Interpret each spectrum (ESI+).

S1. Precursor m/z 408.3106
[107.0860, 10] (C8H11+)
[119.0864, 12] (C9H11+)
[121.1003, 12]
[133.1018, 16] (C10H13+)
[135.1174, 14] (C10H15+)
[145.1020, 13] (C11H13+)
[147.1178, 20] (C11H15+)
[149.1321, 10]
[159.1187, 14]
[161.1333, 15] (C12H17+)
[175.1495, 11] (C13H19+)
[199.1502, 15] (C15H19+)
[201.1632, 10]
[211.1483, 12] (C16H19+)
[213.1663, 20]
[215.1794, 15] (C16H23+)
[227.1799, 12]
[229.1594, 11]
[247.1709, 14] (C16H23O2+)
[261.1854, 12] (C17H25O2+)
[285.2213, 16]
[319.2434, 15] (C24H31+)
[337.2531, 69] (C24H33O+)
[338.2555, 20]
[355.2626, 100] (C24H35O2+)
[356.2658, 30]
[357.2777, 46]
[373.2736, 19] (C24H37O3+)
Tentatively 7alpha-hydroxy-3-oxo-5beta-cholan-24-oate, CC(CCC(=O)O)C1CCC2C3C(O)CC4CC(=O)CCC4(C)C3CCC12C or a related isomer (C24H38O4, [M+NH4]+). Likely class: Steroids and steroid derivatives. Confidence 0.67. Eluted at 3.2 min.
Possible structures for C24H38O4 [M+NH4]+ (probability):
  40% 7alpha-hydroxy-3-oxo-5beta-cholan-24-oate, CC(CCC(=O)O)C1CCC2C3C(O)CC4CC(=O)CCC4(C)C3CCC12C
  24% 12alpha-hydroxy-3-oxo-5beta-cholan-24-oate, CC(CCC(=O)O)C1CCC2C3CCC4CC(=O)CCC4(C)C3CC(O)C12C
  6% 3beta-Hydroxy-11-oxo-5beta-cholan-24-oic Acid, CC(CCC(=O)O)C1CCC2C3CCC4CC(O)CCC4(C)C3C(=O)CC12C
  5% CC(CCC(=O)O)C1CCC2C3CC(=O)C4CC(O)CCC4(C)C3CCC12C
  25% other

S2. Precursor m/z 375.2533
[93.0702, 9] (C7H9+)
[95.0853, 18] (C7H11+)
[107.0773, 9]
[109.0760, 9]
[109.1006, 10]
[110.0704, 7]
[123.0430, 11]
[123.0819, 15] (C8H11O+)
[135.1194, 12]
[136.0853, 7]
[147.1185, 13] (C11H15+)
[149.0625, 9]
[149.0961, 10] (C10H13O+)
[151.0752, 100] (C9H11O2+)
[152.0807, 9]
[159.1196, 9]
[163.0773, 26]
[163.1140, 7]
[175.0720, 11]
[175.0957, 7]
[185.1328, 8] (C14H17+)
[191.1077, 12] (C12H15O2+)
[201.1627, 8]
[203.0671, 7]
[218.1649, 7]
[221.1516, 7]
[242.9348, 7]
[293.2653, 7]
Tentative composition C23H35O4+. Confidence 0.86. Eluted at 4.0 min.

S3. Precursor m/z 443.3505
[95.0864, 42] (C7H11+)
[105.0682, 48]
[107.0858, 72] (C8H11+)
[109.1009, 59] (C8H13+)
[111.0808, 28] (C7H11O+)
[119.0856, 55] (C9H11+)
[121.1003, 53]
[133.1020, 44] (C10H13+)
[135.1184, 51] (C10H15+)
[145.1013, 35] (C11H13+)
[147.1171, 90] (C11H15+)
[149.1342, 55] (C11H17+)
[159.1178, 30] (C12H15+)
[161.1334, 82] (C12H17+)
[163.1491, 100] (C12H19+)
[173.1337, 37] (C13H17+)
[175.1477, 57]
[177.1659, 39]
[187.1486, 37] (C14H19+)
[189.1648, 66] (C14H21+)
[199.1501, 25] (C15H19+)
[201.1643, 53] (C15H21+)
[203.1803, 39] (C15H23+)
[213.1647, 31] (C16H21+)
[215.1798, 34] (C16H23+)
[229.1949, 36]
[407.3271, 31]
[425.3385, 31] (C27H46NaO2+)
Likely formula C27H48O3 ([M+Na]+, ion C27H48NaO3+). Likely class: Steroids and steroid derivatives. Confidence 0.78. Eluted at 5.0 min.
Possible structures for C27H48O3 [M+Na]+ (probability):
  16% Cholestane-3,5,6-triol, CC(C)CCCC(C)C1CCC2C3CC(O)C4(O)CC(O)CCC4(C)C3CCC12C
  10% 5beta-cholestane-3alpha,7alpha,12alpha-triol, CC(C)CCCC(C)C1CCC2C3C(O)CC4CC(O)CCC4(C)C3CC(O)C12C
  6% CC(CO)CCCC(C)C1CCC2C3CC(O)C4CC(O)CCC4(C)C3CCC12C
  5% 5beta-Cholestane-3beta,7alpha,25-triol, CC(CCCC(C)(C)O)C1CCC2C3C(O)CC4CC(O)CCC4(C)C3CCC12C
  4% CC(C)CCCC(C)C1CCC2C3CCC4(OO)CC(O)CCC4(C)C3CCC12C
  59% other

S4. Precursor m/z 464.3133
[79.0588, 7]
[87.0426, 6]
[91.0563, 6]
[96.0777, 7]
[97.1032, 6]
[98.9856, 12] (H4O4P+)
[106.0627, 6]
[109.1003, 10]
[116.9974, 8]
[142.0243, 7]
[151.0712, 9]
[151.1483, 8] (C11H19+)
[155.0104, 17] (C3H8O5P+)
[175.1224, 6]
[189.1701, 6]
[191.1087, 7] (C12H15O2+)
[209.0614, 6]
[234.1877, 6] (C15H24NO+)
[271.1438, 8]
[292.2994, 100] (C20H38N+)
[293.3051, 22]
[310.3083, 42]
[331.0813, 6]
[333.3207, 6]
[352.0306, 6]
[355.2474, 6]
[390.2755, 11]
[425.3370, 6]
Probably LPE O-18:2, C23H46NO6P, as [M+H]+. Confidence 0.74. Eluted at 3.9 min.

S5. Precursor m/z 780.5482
[86.0956, 8]
[120.0892, 5]
[146.9826, 100] (C2H5NaO4P+)
[164.9913, 10]
[184.0740, 86]
[186.0796, 5]
[239.2362, 5]
[283.0217, 4]
[335.2546, 39]
[336.2639, 9]
[337.2885, 5]
[441.2364, 5]
[465.2356, 7]
[465.3316, 6]
[575.5018, 17] (C35H68NaO4+)
[576.5060, 10]
[577.5081, 11]
[578.5264, 6]
[597.4831, 33]
[598.4865, 32]
[599.4952, 17]
[600.5045, 5]
[719.4648, 4]
[721.4769, 36] (C39H71NaO8P+)
[722.4796, 17]
[723.4926, 10] (C39H73NaO8P+)
[780.5464, 42] (C42H80NNaO8P+ precursor)
A weak lead: PC 34:2, C42H80NO8P, [M+Na]+. Confidence 0.58. Eluted at 5.1 min.

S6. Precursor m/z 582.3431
[104.1104, 5]
[121.0969, 5]
[128.0497, 5] (C9H6N+)
[146.0610, 100] (C9H8NO+)
[147.0617, 8]
[147.1182, 6] (C11H15+)
[174.0558, 65] (C10H8NO2+)
[175.1514, 5]
[184.0757, 7] (C12H10NO+)
[185.1345, 5] (C14H17+)
[187.1494, 6] (C14H19+)
[192.0660, 77] (C10H10NO3+)
[193.0674, 13]
[197.1347, 5]
[199.1467, 6]
[201.1670, 5]
[213.1638, 9] (C16H21+)
[216.1311, 4]
[239.1820, 5] (C18H23+)
[245.1527, 5]
[255.1785, 5]
[273.1794, 5]
[301.2335, 4]
[319.2348, 5]
[337.2558, 6] (C24H33O+)
[355.2638, 60] (C24H35O2+)
[356.2641, 14]
[357.2643, 5] (C20H37O5+)
Likely formula C34H47NO7 ([M+H]+, ion C34H48NO7+). A better scan would help confirm this. Confidence 0.85. Eluted at 3.3 min.
Possible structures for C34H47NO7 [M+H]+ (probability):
  15% CC(CCC(=O)O)C1CCC2C3C(O)CC4CC(OC(=O)CC5C(=O)Nc6ccccc65)CCC4(C)C3CC(O)C12C (in silico)
  85% other

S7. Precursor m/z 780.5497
[86.0954, 4]
[146.9828, 100] (C2H5NaO4P+)
[164.9930, 8] (C2H7NaO5P+)
[184.0737, 18]
[575.5015, 18] (C35H68NaO4+)
[576.5033, 7]
[577.5165, 12]
[597.4852, 39]
[598.4880, 16]
[599.4997, 25]
[600.5023, 5]
[721.4758, 32]
[722.4804, 13]
[723.4892, 19]
[724.4958, 7] (C38H72NNaO8P+)
[780.5483, 35] (C42H80NNaO8P+ precursor)
A weak lead: PC 34:2, C42H80NO8P, [M+Na]+. Confidence 0.60. Eluted at 5.6 min.

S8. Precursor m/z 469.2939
[91.0525, 4]
[98.9849, 64] (H4O4P+)
[111.1195, 5]
[116.9982, 6]
[133.1025, 9] (C10H13+)
[137.0034, 5]
[145.1064, 4]
[155.0105, 100] (C3H8O5P+)
[173.0221, 11] (C3H10O6P+)
[173.1311, 6]
[177.1656, 5] (C13H21+)
[187.1187, 4]
[195.1156, 6] (C8H20O3P+)
[201.1710, 5]
[215.1445, 4] (C15H19O+)
[229.0536, 5]
[234.1449, 5]
[296.1640, 4]
[299.2567, 5]
[327.2922, 5] (C20H39O3+)
[381.2321, 4]
[467.3166, 6]
[467.3479, 4]
Tentative composition C22H46O8P+. A better scan would help confirm this. Confidence 0.52. Eluted at 3.7 min.

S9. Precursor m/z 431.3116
[97.1010, 12] (C7H13+)
[98.0610, 5] (C5H8NO+)
[99.0513, 5]
[106.0505, 65] (C3H8NO3+)
[107.0869, 13] (C8H11+)
[111.0817, 7] (C7H11O+)
[111.1152, 7]
[116.0351, 34] (C4H6NO3+)
[121.1028, 9]
[125.0961, 9] (C8H13O+)
[135.1173, 13] (C10H15+)
[139.1132, 5] (C9H15O+)
[145.0617, 100] (C5H9N2O3+)
[146.0659, 7]
[149.1347, 8]
[163.0694, 16]
[163.1450, 7] (C7H19N2O2+)
[171.0425, 7]
[175.1518, 5]
[210.1871, 6] (C13H24NO+)
[233.2262, 15] (C17H29+)
[234.2309, 6]
[251.2374, 11] (C17H31O+)
[280.2646, 36] (C18H34NO+)
[298.2787, 7]
[326.2636, 7]
[395.2896, 7] (C22H39N2O4+)
[413.3064, 6]
Tentatively N-3-hydroxy-13-methyl-hexadecanoyl glycyl-serine, CC(C)CCCCCCCCCCCC(O)CC(=O)NCC(=O)NC(CO)C(=O)O or a related isomer (C22H42N2O6, [M+H]+). Likely class: Carboxylic acids and derivatives. Confidence 0.62. Eluted at 3.7 min.
Possible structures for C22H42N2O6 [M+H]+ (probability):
  62% N-3-hydroxy-13-methyl-hexadecanoyl glycyl-serine, CC(C)CCCCCCCCCCCC(O)CC(=O)NCC(=O)NC(CO)C(=O)O
  4% CCCCCCCCCCCCCCC(O)CC(=O)NCC(=O)NC(CO)C(=O)O (in silico)
  34% other

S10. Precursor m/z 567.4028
[95.0851, 39] (C7H11+)
[101.0241, 31] (C4H5O3+)
[107.0857, 30] (C8H11+)
[109.1022, 35] (C8H13+)
[119.0870, 40] (C9H11+)
[121.1004, 30]
[133.1017, 28] (C10H13+)
[135.1174, 40] (C10H15+)
[145.0506, 27] (C6H9O4+)
[147.1165, 53] (C11H15+)
[149.1343, 28]
[159.1181, 37] (C12H15+)
[161.1323, 44] (C12H17+)
[163.1492, 25] (C12H19+)
[175.1499, 37] (C13H19+)
[177.1641, 51] (C13H21+)
[189.1634, 45]
[191.1818, 33]
[201.1649, 88] (C15H21+)
[203.1807, 91] (C15H23+)
[205.1601, 24] (C14H21O+)
[215.1819, 39]
[217.1969, 31] (C16H25+)
[229.1964, 31] (C17H25+)
[255.2097, 29]
[269.2257, 25]
[423.3606, 100]
[424.3661, 35]
Tentative composition C36H55O5+. Confidence 0.88. Eluted at 5.2 min.
Possible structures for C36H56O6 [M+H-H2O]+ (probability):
  14% CC1=C(O)C(=O)CC(OC2CC(C)(C)CC3C4=CCC5C6(C)CCC(O)C(C)(CO)C6CCC5(C)C4(C)CCC23C)O1
  86% other

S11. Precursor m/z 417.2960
[106.0508, 61] (C3H8NO3+)
[107.0562, 10]
[107.0878, 16]
[109.1006, 14]
[111.1199, 16]
[112.0775, 15]
[115.0797, 12]
[116.0338, 41] (C4H6NO3+)
[117.0640, 14]
[119.0859, 25] (C9H11+)
[122.1052, 13]
[135.1159, 20]
[143.0474, 14]
[145.0613, 100] (C5H9N2O3+)
[145.0994, 15]
[146.0620, 14]
[149.1366, 13]
[150.1339, 10]
[159.1185, 17] (C12H15+)
[163.0759, 10] (C10H11O2+)
[181.1604, 10] (C12H21O+)
[188.1088, 13] (C12H14NO+)
[237.2218, 34] (C16H29O+)
[247.0991, 10]
[255.2305, 14]
[266.2493, 55] (C17H32NO+)
[267.2504, 17]
[415.2772, 15]
Tentative composition C21H41N2O6+. Confidence 0.63. Eluted at 3.4 min.

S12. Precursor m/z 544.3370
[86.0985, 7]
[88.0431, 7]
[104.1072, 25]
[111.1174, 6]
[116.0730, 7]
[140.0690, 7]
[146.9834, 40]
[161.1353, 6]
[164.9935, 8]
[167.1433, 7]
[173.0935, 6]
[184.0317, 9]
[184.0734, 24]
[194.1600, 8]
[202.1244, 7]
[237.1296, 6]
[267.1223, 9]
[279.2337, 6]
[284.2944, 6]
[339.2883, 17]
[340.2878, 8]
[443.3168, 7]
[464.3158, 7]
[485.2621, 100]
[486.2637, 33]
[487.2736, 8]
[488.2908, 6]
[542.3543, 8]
Tentative composition C26H52NNaO7P+. Eluted at 3.8 min.

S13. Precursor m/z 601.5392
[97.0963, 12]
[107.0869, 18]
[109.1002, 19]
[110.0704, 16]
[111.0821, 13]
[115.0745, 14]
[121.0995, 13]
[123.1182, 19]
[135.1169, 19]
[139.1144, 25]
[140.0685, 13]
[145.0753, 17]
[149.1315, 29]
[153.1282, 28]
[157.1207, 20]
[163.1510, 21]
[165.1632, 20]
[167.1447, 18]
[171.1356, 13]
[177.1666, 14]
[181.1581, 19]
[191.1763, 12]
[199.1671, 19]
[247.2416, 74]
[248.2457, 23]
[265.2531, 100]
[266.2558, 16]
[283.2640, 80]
Tentative composition C36H73O6+. Eluted at 4.5 min.

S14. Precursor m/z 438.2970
[105.0689, 8]
[109.1019, 10] (C8H13+)
[117.0701, 7] (C9H9+)
[119.0858, 21] (C9H11+)
[131.0842, 14]
[133.1042, 13]
[145.0977, 10]
[147.1145, 14]
[149.0946, 13]
[157.1001, 9]
[159.1185, 8] (C12H15+)
[161.1318, 10]
[169.1034, 7]
[173.1322, 16] (C13H17+)
[175.1453, 8]
[177.1674, 9]
[185.1322, 10] (C14H17+)
[187.1521, 9]
[189.1285, 9] (C13H17O+)
[189.1628, 12]
[191.1846, 11]
[199.1493, 11] (C15H19+)
[201.1643, 8] (C15H21+)
[203.1803, 12] (C15H23+)
[266.2839, 100] (C18H36N+)
[267.2886, 23]
[284.2933, 26]
[364.2670, 11]
A weak lead: LPE O-16:1, C21H44NO6P, [M+H]+. A better scan would help confirm this. Confidence 0.69. Eluted at 3.8 min.

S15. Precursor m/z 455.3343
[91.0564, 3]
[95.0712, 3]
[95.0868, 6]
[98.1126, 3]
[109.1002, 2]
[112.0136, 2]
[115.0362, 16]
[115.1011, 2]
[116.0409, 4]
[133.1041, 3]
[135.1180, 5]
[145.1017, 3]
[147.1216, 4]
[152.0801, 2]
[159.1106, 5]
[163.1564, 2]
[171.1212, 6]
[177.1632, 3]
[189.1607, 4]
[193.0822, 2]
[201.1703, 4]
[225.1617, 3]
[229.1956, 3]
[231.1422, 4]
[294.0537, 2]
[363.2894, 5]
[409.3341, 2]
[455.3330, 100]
The ion is C24H48NaO6+. A better scan would help confirm this. Eluted at 4.5 min.

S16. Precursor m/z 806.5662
[91.0620, 6]
[109.1023, 6] (C8H13+)
[133.1016, 6] (C10H13+)
[146.9809, 40]
[164.9939, 11]
[179.1852, 6]
[184.0740, 100] (C5H15NO4P+)
[185.0408, 6]
[185.0737, 7]
[202.1233, 5] (C13H16NO+)
[328.1819, 5]
[349.2172, 6]
[357.3488, 5]
[601.5153, 18]
[602.5314, 10]
[603.5511, 10]
[621.4922, 7] (C41H65O4+)
[622.4955, 7]
[623.4957, 40]
[624.4993, 17]
[625.5023, 7]
[626.5819, 6]
[747.4955, 17] (C43H72O8P+)
[748.4931, 12] (C42H71NO8P+)
[749.4993, 12] (C42H72NO8P+•)
[750.5142, 6] (C42H73NO8P+)
[751.5203, 7]
[806.5625, 33]
Likely formula C46H80NO8P ([M+H]+, ion C46H81NO8P+). Likely class: Glycerophospholipids. Confidence 0.74. Eluted at 5.6 min.

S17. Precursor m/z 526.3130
[86.0933, 9]
[88.0375, 5]
[93.0741, 5]
[98.9843, 9] (H4O4P+)
[100.0531, 6]
[104.1072, 11] (C5H14NO+)
[106.0493, 8]
[125.0011, 7] (C2H6O4P+)
[131.0704, 9] (C6H11O3+)
[143.0023, 5]
[155.0118, 8] (C3H8O5P+)
[159.1082, 5]
[163.0113, 5]
[173.0205, 20]
[184.0372, 6] (C4H11NO5P+)
[184.0733, 100] (C5H15NO4P+)
[185.0794, 14]
[186.0710, 8]
[242.0355, 5]
[258.1126, 5]
[267.2662, 8]
[313.1735, 5]
[339.2876, 8]
[341.3045, 57] (C21H41O3+)
[342.3113, 18]
[354.3053, 10]
[506.3197, 5]
[524.3629, 10]
A weak lead: LPS 18:0, C24H48NO9P, [M+H]+. Confidence 0.54. Eluted at 4.2 min.

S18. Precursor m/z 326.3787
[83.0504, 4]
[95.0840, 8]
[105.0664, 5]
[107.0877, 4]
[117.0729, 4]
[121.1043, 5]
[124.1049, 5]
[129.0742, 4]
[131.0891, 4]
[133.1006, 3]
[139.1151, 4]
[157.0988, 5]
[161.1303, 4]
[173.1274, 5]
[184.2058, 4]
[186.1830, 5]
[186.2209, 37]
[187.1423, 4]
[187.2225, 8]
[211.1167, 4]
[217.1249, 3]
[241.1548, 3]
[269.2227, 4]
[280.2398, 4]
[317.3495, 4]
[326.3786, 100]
Tentative composition C22H48N+. Eluted at 5.5 min.

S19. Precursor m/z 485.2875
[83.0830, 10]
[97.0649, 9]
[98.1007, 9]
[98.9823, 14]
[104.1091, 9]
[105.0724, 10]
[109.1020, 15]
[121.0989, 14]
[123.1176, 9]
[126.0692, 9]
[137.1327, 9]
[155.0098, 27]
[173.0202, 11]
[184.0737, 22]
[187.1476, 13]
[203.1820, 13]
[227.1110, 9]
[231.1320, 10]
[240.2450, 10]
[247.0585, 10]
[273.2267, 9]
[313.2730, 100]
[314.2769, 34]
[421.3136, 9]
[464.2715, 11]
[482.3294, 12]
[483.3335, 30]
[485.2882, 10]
The ion is C22H46O9P+. Eluted at 3.5 min.

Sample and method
Organism or sample type: Mus musculus
Instrument: impact
This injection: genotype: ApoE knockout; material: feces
Title: ApoE-Knockout Mice Hypoxia Antibiotics
Tags: Fecal, Mouse, Hypoxia
